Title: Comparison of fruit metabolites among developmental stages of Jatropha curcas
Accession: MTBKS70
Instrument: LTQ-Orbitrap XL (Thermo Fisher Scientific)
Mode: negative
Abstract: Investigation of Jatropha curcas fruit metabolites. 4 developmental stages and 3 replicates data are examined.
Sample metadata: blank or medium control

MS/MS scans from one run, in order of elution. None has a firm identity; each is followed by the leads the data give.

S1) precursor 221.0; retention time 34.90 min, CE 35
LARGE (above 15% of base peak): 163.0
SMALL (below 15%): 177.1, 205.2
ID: Composition C8H5Cl2O3-; not identified further. What was isolated is the M+2 isotope of that ion.

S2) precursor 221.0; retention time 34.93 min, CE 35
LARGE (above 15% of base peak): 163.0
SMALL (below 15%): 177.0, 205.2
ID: Composition C8H5Cl2O3-; not identified further. What was isolated is the M+2 isotope of that ion.

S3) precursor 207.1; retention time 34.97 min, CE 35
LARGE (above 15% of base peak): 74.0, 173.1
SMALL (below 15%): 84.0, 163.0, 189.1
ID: Best ion formula, uncertain: C10H11N2OS-. Possibly formed in the source.

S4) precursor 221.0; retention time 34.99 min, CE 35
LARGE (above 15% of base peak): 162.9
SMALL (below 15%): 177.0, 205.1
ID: Best ion formula, uncertain: C8H5Cl2O3-. What was isolated is the M+2 isotope of that ion.

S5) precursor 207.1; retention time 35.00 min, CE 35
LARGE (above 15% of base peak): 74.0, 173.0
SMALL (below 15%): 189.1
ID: Best ion formula, uncertain: C10H11N2OS-. Possibly formed in the source.

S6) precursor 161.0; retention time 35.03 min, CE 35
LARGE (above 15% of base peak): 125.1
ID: Composition C6H3Cl2O-; not identified further. Possibly formed in the source.

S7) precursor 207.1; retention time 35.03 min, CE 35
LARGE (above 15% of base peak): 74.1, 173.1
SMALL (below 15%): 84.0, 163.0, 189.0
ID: Best ion formula, uncertain: C10H11N2OS-. Possibly formed in the source.

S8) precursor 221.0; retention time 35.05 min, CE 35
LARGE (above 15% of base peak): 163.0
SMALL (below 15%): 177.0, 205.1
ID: Composition C8H5Cl2O3-; not identified further. What was isolated is the M+2 isotope of that ion.

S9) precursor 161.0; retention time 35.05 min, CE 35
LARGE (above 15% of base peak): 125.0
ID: Composition C6H3Cl2O-; not identified further. Possibly formed in the source.

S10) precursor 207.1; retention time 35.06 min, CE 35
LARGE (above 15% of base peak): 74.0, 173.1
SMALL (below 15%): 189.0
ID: Best ion formula, uncertain: C10H11N2OS-. Possibly formed in the source.

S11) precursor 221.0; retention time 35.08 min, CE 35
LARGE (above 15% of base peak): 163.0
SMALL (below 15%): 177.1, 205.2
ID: Composition C8H5Cl2O3-; not identified further. What was isolated is the M+2 isotope of that ion.

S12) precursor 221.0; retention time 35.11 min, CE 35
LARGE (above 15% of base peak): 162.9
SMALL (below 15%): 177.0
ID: Tentatively 2,4-Dichlorophenoxyacetic acid, O=C(O)COc1ccc(Cl)cc1Cl (C8H6Cl2O3, [M-H]-). Class: Benzene and substituted derivatives. What was isolated is the M+2 isotope of that ion. (p = 0.60)

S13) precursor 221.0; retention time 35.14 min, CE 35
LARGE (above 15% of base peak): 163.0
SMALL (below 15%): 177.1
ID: Tentatively 2,4-Dichlorophenoxyacetic acid, O=C(O)COc1ccc(Cl)cc1Cl or a related isomer (C8H6Cl2O3, [M-H]-). What was isolated is the M+2 isotope of that ion. (p = 0.60)

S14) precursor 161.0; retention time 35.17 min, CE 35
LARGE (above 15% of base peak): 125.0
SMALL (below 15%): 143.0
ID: Best ion formula, uncertain: C6H3Cl2O-. Possibly formed in the source.

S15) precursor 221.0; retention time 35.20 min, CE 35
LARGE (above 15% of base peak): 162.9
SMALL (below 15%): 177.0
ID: Best ion formula, uncertain: C8H5Cl2O3-. What was isolated is the M+2 isotope of that ion.

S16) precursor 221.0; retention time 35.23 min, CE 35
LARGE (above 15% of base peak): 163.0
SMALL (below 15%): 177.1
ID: Best ion formula, uncertain: C8H5Cl2O3-. What was isolated is the M+2 isotope of that ion.

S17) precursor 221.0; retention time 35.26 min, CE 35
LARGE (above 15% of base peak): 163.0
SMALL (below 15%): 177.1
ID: Tentatively 2,4-Dichlorophenoxyacetic acid, O=C(O)COc1ccc(Cl)cc1Cl or a related isomer (C8H6Cl2O3, [M-H]-). What was isolated is the M+2 isotope of that ion. (p = 0.61)

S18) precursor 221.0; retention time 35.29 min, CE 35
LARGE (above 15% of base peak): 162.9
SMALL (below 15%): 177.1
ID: Composition C8H5Cl2O3-; not identified further. What was isolated is the M+2 isotope of that ion.

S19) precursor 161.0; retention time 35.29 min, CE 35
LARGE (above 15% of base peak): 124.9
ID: Best ion formula, uncertain: C6H3Cl2O-. Possibly formed in the source.

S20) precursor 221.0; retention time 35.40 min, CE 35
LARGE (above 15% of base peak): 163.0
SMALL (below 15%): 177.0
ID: Best ion formula, uncertain: C8H5Cl2O3-. What was isolated is the M+2 isotope of that ion.

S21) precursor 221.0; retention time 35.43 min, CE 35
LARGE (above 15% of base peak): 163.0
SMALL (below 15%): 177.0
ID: Tentatively 2,4-Dichlorophenoxyacetic acid, O=C(O)COc1ccc(Cl)cc1Cl or a related isomer (C8H6Cl2O3, [M-H]-). What was isolated is the M+2 isotope of that ion. (p = 0.61)

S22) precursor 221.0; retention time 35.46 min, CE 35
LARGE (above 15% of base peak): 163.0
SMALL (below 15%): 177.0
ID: Best ion formula, uncertain: C8H5Cl2O3-. What was isolated is the M+2 isotope of that ion.

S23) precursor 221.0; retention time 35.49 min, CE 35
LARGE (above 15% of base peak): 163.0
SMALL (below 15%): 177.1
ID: Tentatively 2,4-Dichlorophenoxyacetic acid, O=C(O)COc1ccc(Cl)cc1Cl or a related isomer (C8H6Cl2O3, [M-H]-). What was isolated is the M+2 isotope of that ion. (p = 0.61)

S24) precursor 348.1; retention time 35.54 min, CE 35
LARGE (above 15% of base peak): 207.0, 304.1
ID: Tentatively Ampicillin, CC1(C)SC2C(NC(=O)C(N)c3ccccc3)C(=O)N2C1C(=O)O or a related isomer (C16H19N3O4S, [M-H]-). This scan alone may not settle the call. (p = 0.56).
Ranked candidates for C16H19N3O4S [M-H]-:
- Ampicillin, CC1(C)SC2C(NC(=O)C(N)c3ccccc3)C(=O)N2C1C(=O)O 56%
- CC1(C)SC2CN(NC(=O)Cc3ccccc3)C(=O)N2C1C(=O)O 3%
- CC1(C(=O)O)CSC2C(NC(=O)C(N)c3ccccc3)C(=O)N2C1 3%
- none of these 38%

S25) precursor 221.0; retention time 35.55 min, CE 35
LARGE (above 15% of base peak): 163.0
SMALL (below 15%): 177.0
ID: Best ion formula, uncertain: C8H5Cl2O3-. What was isolated is the M+2 isotope of that ion.
